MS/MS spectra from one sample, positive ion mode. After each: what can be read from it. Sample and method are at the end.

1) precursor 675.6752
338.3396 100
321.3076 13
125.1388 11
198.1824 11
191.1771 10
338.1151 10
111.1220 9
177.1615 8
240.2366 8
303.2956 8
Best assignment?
The ion is C44H87N2O2+. A better scan would help confirm this. tR 8.3 min.
Assigned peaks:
  338.3396: C22H44NO+

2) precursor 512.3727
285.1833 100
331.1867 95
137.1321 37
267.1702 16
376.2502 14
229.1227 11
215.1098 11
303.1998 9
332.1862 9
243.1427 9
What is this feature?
Tentative composition C32H50NO4+. A better scan would help confirm this. tR 8.2 min.
Assigned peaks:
  376.2502: C22H34NO4+
  332.1862: C19H26NO4+
  331.1867: C20H27O4+
  285.1833: C19H25O2+
  229.1227: C15H17O2+
  137.1321: C10H17+

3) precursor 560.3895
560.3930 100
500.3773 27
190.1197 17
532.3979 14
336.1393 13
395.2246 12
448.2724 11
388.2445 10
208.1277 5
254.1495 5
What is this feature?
Formula candidates: C28H54N3O8+ (89% of fragment height). tR 8.3 min.

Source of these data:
Organism or sample type: Rosmarinus officinalis
Instrument: Maxis II qTOF
Material: flower
Setting: plant zone 4
Method: Maxis II qTOF
Data set: Rosmarinus officinalis - Rosemary plant - 3D molecular cartography
Accession: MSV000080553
